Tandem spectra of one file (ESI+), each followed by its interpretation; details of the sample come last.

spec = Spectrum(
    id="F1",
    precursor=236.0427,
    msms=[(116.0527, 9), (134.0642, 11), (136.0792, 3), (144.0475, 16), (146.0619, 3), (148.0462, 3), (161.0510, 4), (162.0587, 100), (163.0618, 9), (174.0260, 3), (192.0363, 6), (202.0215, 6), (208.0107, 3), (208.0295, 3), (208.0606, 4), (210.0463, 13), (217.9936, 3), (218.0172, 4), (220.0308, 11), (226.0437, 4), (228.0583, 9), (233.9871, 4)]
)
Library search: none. Candidate ion formulas, none certain: C8H14NO3S2+ 0.10. Observed at 158 s.

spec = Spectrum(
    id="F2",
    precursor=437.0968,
    msms=[(162.0588, 49), (163.0617, 6), (190.0535, 6), (208.0640, 13, "C13H8N2O+•"), (209.0669, 2), (230.0458, 100, "C12H8NO4+"), (231.0489, 14), (238.0413, 2), (246.0105, 3), (256.0520, 4), (264.0207, 11), (282.0315, 30), (283.0342, 4), (300.0421, 5), (411.0789, 3)]
)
Tentative composition C20H18N2NaO8+. Observed at 159 s.

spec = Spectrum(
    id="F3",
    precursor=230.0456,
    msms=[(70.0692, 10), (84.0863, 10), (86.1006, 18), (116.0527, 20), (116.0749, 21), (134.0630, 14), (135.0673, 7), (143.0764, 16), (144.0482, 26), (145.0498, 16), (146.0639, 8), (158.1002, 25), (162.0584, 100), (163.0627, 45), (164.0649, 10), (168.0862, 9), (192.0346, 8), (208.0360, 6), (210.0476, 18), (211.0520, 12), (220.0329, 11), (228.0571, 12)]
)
Tentative composition C7H13NNaO4S+. This ion alone may not settle the call. Observed at 160 s.

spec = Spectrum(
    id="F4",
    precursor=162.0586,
    msms=[(79.0588, 2), (89.0428, 42, "C4H9S+ (loss of C2H3NO2)"), (90.0435, 2), (91.0582, 5, "C4H11S+ (loss of C2HNO2)"), (105.0484, 6), (106.0690, 6, "C4H12NS+ (loss of C2O2)"), (107.0527, 13, "C4H11OS+ (loss of C2HNO)"), (116.0532, 100, "C5H10NS+ (loss of CH2O2)"), (117.0365, 2), (117.0590, 12), (126.0380, 3), (128.0271, 3), (133.0561, 8), (134.0637, 42, "C5H12NOS+ (loss of CO)"), (135.0677, 2), (143.0405, 3), (144.0484, 64, "C6H10NOS+ (loss of H2O)"), (145.0540, 8), (148.0435, 3), (162.0587, 52, "C6H12NO2S+ precursor")]
)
Tentative composition C6H12NO2S+. This scan alone may not settle the call. Observed at 160 s.

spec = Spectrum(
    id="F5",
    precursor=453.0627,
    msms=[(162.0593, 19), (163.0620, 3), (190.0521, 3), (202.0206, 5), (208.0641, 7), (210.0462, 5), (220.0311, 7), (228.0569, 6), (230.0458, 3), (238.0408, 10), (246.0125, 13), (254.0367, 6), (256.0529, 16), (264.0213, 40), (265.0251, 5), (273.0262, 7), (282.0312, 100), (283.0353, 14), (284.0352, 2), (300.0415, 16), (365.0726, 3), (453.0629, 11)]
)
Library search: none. Candidate ion formulas, none certain: C18H17N2O10S+ 0.27. Observed at 161 s.

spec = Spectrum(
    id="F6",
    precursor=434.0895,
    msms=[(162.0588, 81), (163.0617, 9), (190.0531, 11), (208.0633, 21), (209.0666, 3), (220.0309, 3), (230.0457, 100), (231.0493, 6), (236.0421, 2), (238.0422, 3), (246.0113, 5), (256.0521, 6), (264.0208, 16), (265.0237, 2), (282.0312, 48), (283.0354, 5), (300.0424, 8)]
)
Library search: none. Candidate ion formulas, none certain: C15H20N3O10S+ 0.31. Observed at 162 s.

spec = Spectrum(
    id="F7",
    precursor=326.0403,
    msms=[(110.0752, 9), (162.0590, 20), (232.0322, 26), (233.0398, 100), (234.0415, 13), (246.0482, 73), (252.0036, 13), (260.0265, 29, "C10H6N5O2S+ (loss of CH6OS)"), (261.0338, 70, "C10H7N5O2S+•"), (262.0405, 18, "C10H8N5O2S+ (loss of CH4OS)"), (264.0034, 31, "C9H6N5OS2+ (*c1sc2nc3nc(N)[nH]c(=O)c3nc2c1SC)"), (265.0111, 22), (279.0275, 20, "C10H9N5OS2+•"), (279.9985, 98, "C9H6N5O2S2+ (loss of C2H6O)"), (280.1694, 16), (280.9983, 9), (281.9967, 9), (282.0334, 11), (295.0220, 48, "C10H9N5O2S2+•"), (300.0140, 11), (308.0298, 57, "C11H10N5O2S2+ (loss of H2O)"), (326.0403, 35, "C11H12N5O3S2+ precursor")]
)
[M+H]+ of C11H11N5O3S2, probably Urothion, CSc1c(C(O)CO)sc2nc3nc(N)[nH]c(=O)c3nc12. Observed at 165 s.
Ranked candidates for C11H11N5O3S2 [M+H]+: Urothion, CSc1c(C(O)CO)sc2nc3nc(N)[nH]c(=O)c3nc12, p=0.80; not listed, p=0.20

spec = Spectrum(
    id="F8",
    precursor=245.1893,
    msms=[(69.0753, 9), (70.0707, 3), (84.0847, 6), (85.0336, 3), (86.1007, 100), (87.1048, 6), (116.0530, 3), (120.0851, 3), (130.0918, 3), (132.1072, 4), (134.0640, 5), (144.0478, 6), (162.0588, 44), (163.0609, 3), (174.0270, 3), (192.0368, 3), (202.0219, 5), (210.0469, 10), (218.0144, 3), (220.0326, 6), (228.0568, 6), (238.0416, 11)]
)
Tentative composition C12H25N2O3+. This scan alone may not settle the call. Much of the strong signal is not assigned to this ion. Observed at 166 s.

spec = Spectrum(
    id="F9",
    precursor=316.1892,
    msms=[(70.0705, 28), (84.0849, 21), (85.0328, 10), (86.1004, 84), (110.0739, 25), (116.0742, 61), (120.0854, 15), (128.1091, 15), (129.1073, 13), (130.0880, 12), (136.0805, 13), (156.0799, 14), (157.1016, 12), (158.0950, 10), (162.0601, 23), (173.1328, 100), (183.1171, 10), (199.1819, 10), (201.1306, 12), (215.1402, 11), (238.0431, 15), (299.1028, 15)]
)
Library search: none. No confident formula. Observed at 167 s.

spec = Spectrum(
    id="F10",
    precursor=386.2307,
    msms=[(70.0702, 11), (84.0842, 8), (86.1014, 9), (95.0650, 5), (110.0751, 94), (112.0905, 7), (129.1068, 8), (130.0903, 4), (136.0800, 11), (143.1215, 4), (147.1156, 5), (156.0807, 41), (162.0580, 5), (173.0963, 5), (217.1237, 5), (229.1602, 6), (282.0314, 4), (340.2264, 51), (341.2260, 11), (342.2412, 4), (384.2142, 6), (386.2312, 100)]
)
Tentative composition C18H32N3O6+. This scan alone may not settle the call. Observed at 168 s.

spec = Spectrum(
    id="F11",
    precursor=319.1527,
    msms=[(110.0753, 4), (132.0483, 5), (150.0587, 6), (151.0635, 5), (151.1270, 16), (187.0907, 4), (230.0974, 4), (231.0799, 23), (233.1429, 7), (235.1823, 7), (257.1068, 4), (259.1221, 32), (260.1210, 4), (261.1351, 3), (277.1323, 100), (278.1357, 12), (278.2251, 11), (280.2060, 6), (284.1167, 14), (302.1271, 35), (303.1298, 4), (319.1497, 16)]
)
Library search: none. No confident formula. Mass differences fit NH3 to 302.1271, H2O + NH3 to 284.1167. Observed at 170 s.

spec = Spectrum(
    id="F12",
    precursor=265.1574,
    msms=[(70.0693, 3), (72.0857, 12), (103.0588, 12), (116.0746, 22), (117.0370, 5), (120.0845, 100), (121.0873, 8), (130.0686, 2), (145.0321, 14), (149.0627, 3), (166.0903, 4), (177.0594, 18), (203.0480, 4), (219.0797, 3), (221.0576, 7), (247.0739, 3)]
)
Ion C14H21N2O3+, likely [M+H]+ of C14H20N2O3; structure open. Much of the strong signal is not assigned to this ion. Observed at 171 s.

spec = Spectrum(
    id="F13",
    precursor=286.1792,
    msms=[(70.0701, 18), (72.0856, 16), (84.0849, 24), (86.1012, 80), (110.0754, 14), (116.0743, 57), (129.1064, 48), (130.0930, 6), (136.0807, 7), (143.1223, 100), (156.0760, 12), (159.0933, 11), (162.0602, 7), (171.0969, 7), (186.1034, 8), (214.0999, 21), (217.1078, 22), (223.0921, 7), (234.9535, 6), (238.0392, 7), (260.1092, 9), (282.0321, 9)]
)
Ion C13H24N3O4+, likely [M+H]+ of C13H23N3O4; structure open. Much of the strong signal is not assigned to this ion. Observed at 171 s.

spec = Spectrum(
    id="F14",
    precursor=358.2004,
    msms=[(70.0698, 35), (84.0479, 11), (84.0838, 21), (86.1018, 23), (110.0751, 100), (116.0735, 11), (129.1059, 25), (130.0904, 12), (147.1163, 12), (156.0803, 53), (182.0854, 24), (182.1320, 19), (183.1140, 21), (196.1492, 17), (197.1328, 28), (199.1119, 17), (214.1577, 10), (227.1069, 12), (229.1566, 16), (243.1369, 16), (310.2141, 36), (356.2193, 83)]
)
Tentative composition C16H28N3O6+. This scan alone may not settle the call. Much of the strong signal is not assigned to this ion. Observed at 172 s.

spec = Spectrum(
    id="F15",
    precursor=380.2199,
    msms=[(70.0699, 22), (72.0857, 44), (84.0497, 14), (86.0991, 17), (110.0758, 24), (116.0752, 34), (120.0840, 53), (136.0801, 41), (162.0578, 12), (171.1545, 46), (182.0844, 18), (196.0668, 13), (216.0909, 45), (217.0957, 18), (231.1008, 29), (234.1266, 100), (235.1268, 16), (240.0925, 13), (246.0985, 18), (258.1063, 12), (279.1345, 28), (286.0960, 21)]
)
Tentative composition C19H30N3O5+. This scan alone may not settle the call. Much of the strong signal is not assigned to this ion. Observed at 172 s.

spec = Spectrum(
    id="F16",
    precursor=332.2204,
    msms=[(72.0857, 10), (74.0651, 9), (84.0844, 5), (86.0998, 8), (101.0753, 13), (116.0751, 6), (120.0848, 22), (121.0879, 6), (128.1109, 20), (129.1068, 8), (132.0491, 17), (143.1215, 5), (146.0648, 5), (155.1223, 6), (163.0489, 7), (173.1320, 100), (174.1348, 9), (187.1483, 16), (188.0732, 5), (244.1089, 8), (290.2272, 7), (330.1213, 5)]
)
Ion C15H30N3O5+, likely [M+H]+ of C15H29N3O5; structure open. Observed at 175 s.

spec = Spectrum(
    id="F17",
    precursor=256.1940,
    msms=[(70.0701, 1), (84.0841, 2), (91.0582, 2), (94.0693, 3), (96.0852, 4), (105.0635, 2), (108.0841, 3), (110.0749, 3), (120.0843, 2), (122.1003, 4), (124.1158, 3), (132.0488, 3), (192.1774, 2), (198.1533, 2), (212.0596, 3), (220.1730, 42), (221.1764, 4), (234.9559, 5), (238.1834, 68, "C14H24NO2+ (loss of H2O)"), (239.1868, 7), (252.9646, 2), (256.1944, 100, "C14H26NO3+ precursor")]
)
Ion C14H26NO3+, likely [M+H]+ of C14H25NO3; structure open. This scan alone may not settle the call. Observed at 176 s.

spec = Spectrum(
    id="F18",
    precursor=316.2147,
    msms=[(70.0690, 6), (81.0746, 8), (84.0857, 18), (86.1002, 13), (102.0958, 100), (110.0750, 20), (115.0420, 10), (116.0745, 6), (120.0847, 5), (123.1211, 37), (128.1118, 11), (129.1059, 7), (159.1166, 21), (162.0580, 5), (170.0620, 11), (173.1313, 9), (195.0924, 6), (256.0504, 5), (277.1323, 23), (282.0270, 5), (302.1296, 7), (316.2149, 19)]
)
Tentative composition C16H30NO5+. This scan alone may not settle the call. Much of the strong signal is not assigned to this ion. Observed at 176 s.

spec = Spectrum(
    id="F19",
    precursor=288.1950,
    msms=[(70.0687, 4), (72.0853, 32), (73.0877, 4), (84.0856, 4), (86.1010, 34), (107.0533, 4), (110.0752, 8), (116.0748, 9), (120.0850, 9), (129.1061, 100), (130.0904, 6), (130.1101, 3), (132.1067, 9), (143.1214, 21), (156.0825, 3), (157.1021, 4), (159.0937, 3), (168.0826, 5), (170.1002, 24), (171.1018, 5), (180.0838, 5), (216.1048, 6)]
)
Ion C13H26N3O4+, likely [M+H]+ of C13H25N3O4; structure open. Much of the strong signal is not assigned to this ion. Observed at 177 s.

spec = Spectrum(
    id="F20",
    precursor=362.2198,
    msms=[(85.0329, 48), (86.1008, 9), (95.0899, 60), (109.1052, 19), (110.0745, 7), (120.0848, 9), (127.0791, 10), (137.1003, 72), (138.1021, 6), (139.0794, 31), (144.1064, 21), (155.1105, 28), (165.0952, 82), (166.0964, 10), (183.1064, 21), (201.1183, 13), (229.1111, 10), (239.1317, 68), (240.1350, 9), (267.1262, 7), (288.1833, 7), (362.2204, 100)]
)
Tentative composition C17H32NO7+. Much of the strong signal is not assigned to this ion. Observed at 178 s.

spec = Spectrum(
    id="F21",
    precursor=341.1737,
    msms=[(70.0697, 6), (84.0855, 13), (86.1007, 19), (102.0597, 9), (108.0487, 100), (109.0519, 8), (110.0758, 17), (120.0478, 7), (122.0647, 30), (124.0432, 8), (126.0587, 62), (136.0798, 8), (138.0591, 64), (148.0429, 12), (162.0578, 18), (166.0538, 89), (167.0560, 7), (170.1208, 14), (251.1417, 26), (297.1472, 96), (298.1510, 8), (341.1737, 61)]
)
Reads as metal adduct ion. Observed at 178 s.

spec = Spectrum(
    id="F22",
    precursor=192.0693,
    msms=[(91.0589, 3), (118.0691, 7, "C5H12NS+ (loss of C2H2O3)"), (128.0534, 51, "C6H10NS+ (loss of CH2O2 + H2O)"), (129.0523, 4), (132.0486, 12, "C5H10NOS+ (loss of C2H4O2)"), (146.0640, 100, "C6H12NOS+ (loss of CH2O2)"), (147.0678, 8)]
)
[M+H]+ of C7H13NO3S; best candidate, uncertain: N-acetyl-dl-methionine, CSCCC(NC(C)=O)C(=O)O. Likely class: Carboxylic acids and derivatives. Observed at 181 s.
Ranked candidates for C7H13NO3S [M+H]+: N-acetyl-dl-methionine, CSCCC(NC(C)=O)C(=O)O, p=0.52; CC(=O)CNC(CCS)C(=O)O, p=0.05; not listed, p=0.43

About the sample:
Species: Mus musculus
Mass spectrometer: impact
Extract: 50% methanol
Health: Chagas disease (infected)
Method: LC-MS C18 positive ESI, maXis Impact
Latitude and longitude as deposited: 32.84 N, 117.26 W
Time: day 14 post-infection
Infection phase: post
Treatment: Trypanosoma cruzi infection (CL+Luc)
Material: feces
Repository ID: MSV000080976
